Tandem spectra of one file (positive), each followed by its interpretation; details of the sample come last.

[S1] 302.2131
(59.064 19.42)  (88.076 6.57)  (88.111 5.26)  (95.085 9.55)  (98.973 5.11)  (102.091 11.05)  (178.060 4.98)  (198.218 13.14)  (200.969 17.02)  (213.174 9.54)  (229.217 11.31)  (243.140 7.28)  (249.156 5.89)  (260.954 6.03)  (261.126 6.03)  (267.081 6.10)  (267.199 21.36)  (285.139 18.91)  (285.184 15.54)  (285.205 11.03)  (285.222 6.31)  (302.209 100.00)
Losses from the precursor: C3H9N to 243.140. Small ions: 95.085 C7H11+, 88.076 C4H10NO+. No confident formula. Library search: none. RT 1.1 min.

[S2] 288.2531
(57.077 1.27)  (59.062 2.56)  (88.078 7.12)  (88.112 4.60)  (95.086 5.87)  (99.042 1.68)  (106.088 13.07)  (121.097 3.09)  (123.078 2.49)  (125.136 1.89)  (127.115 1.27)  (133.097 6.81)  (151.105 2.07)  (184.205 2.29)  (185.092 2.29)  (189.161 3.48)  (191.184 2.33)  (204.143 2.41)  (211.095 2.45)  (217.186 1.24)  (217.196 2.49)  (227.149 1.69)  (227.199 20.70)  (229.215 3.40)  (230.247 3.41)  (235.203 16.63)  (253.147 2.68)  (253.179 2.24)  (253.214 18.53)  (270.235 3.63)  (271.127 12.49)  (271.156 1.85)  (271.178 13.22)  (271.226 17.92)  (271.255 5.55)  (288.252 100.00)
Tentative composition C16H34NO3+. RT 1.0 min.

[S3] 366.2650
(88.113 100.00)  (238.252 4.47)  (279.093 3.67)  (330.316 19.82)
Tentative composition C21H36NO4+. Confidence 0.63. RT 1.0 min.
Assigned peaks: m/z 88.113 C5H14N+ | m/z 238.252 C16H32N+

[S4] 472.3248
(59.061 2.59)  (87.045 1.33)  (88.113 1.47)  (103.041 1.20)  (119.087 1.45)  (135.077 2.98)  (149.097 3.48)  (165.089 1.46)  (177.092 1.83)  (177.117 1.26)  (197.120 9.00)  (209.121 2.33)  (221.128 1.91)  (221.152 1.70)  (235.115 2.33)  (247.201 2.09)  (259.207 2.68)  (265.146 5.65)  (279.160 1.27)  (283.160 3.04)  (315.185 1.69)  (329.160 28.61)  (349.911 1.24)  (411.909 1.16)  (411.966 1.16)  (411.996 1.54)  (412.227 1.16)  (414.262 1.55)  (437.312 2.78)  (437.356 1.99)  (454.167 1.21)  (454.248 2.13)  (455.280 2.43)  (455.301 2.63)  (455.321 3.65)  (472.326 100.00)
Small ions: 88.113 C5H14N+, 59.061 C2H7N2+. No confident formula. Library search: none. RT 0.9 min.

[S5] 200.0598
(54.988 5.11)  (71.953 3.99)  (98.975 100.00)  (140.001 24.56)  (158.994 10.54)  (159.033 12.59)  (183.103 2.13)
Likely calcium adduct ion: CaC7H14NO3+. Confidence 0.58. RT 1.1 min.

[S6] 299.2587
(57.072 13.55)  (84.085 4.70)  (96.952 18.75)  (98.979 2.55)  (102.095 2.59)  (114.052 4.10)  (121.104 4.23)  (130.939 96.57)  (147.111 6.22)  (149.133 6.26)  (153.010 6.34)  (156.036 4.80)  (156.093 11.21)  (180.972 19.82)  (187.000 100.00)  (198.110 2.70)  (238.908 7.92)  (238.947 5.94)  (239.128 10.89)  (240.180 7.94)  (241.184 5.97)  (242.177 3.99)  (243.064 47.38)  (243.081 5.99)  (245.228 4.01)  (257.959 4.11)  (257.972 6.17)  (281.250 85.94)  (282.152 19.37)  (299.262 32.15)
Composition C18H35O3+; not identified further. A better scan would help confirm this. RT 1.1 min.

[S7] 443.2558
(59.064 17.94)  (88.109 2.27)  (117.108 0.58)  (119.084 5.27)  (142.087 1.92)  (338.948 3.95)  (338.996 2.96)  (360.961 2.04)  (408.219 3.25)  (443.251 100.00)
Losses from the precursor: H2O + NH3 to 408.219. Small ions: 142.087 C7H12NO2+. No confident formula. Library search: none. RT 1.0 min.

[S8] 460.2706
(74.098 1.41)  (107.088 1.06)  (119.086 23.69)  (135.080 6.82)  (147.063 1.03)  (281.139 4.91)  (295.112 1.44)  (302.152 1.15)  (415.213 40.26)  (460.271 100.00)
Tentative composition C26H38NO6+. Confidence 0.59. RT 0.6 min.
Assigned peaks: m/z 119.086 C9H11+ | m/z 135.080 C9H11O+ | m/z 281.139 C15H21O5+ | m/z 415.213 C24H31O6+ (C2H7N lost) | m/z 460.271 precursor

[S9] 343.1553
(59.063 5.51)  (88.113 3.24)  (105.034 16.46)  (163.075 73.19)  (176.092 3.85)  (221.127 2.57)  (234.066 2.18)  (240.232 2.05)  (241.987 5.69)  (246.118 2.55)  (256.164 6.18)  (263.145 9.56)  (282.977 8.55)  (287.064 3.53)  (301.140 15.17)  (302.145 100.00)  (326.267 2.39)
Tentative composition C20H23O5+. RT 1.0 min.

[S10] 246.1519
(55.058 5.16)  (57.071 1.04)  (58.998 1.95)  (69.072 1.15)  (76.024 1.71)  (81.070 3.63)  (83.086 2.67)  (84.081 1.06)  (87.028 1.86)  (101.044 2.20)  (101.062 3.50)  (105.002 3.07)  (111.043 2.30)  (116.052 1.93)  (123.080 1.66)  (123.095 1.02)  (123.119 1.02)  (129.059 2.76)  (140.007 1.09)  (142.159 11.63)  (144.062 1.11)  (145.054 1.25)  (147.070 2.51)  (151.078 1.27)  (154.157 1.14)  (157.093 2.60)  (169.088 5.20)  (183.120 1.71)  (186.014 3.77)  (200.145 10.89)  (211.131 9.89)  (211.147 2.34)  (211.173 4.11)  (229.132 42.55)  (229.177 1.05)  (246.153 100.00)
Tentative composition C12H24NO2S+. RT 0.6 min.

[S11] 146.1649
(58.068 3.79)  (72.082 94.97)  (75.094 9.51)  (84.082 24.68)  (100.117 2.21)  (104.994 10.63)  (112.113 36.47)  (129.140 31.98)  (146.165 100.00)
Tentative composition C7H20N3+. This spectrum alone may not be enough to confirm it. RT 1.1 min.

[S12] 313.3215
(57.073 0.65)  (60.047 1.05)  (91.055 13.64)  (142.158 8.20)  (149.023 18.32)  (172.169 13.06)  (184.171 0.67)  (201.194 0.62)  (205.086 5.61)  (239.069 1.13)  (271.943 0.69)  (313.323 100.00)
Likely formula C19H40N2O ([M+H]+, ion C19H41N2O+). Confidence 0.89. RT 1.2 min.
Assigned peaks: m/z 91.055 C7H7+ | m/z 142.158 C9H20N+ | m/z 172.169 C10H22NO+ | m/z 313.323 precursor

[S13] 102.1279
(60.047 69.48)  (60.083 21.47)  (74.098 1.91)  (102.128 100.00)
Tentative composition C6H16N+. RT 1.0 min.

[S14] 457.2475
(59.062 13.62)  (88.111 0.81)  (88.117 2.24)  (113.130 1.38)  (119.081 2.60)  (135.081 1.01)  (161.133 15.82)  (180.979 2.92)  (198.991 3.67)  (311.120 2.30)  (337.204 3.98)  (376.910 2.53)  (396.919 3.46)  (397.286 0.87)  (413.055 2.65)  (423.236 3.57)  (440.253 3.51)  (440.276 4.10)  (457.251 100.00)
Small ions: 161.133 C12H17+, 119.081 C4H11N2O2+. No confident formula. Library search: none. RT 1.0 min.

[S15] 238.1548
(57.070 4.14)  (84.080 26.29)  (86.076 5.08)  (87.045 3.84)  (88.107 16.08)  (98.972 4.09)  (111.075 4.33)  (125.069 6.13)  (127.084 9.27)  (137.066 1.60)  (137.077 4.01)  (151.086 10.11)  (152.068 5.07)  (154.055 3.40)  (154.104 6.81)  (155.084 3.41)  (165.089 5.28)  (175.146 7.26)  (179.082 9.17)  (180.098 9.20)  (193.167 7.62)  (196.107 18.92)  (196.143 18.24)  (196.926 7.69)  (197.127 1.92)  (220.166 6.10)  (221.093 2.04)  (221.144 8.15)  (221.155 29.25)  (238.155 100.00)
Losses from the precursor: C3H6 to 196.107, C3H9N to 179.082. Small ions: 87.045 C4H7O2+, 84.080 C5H10N+, 57.070 C4H9+. No confident formula. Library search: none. RT 1.1 min.

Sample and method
Organism: Homo sapiens
Study design: Lipidomics of HuH-7_Lok liver cell lines with stable overexpression or shRNA knockdown of NAFLD-associated genes such as PNPLA3, GCKR, PPP1R3B and TM6SF2. All cells were loaded with oleate-BSA before collection. The design compares modified lines with vector or non-targeting controls.
Genotype: TM6SF2 knockdown (shRNA)
Medium: delipidated serum DMEM
Dose: 200 µM oleate for 24 h
Treatment: BSA-oleate
Strain: HuH-7_Lok
Material: HuH-7_Lok liver cell line cells
Dataset: Metabolomics Workbench ST000679 - GNPS - Functional genomics study on Non Alcoholic fatty liver disease (NAFLD) - part II
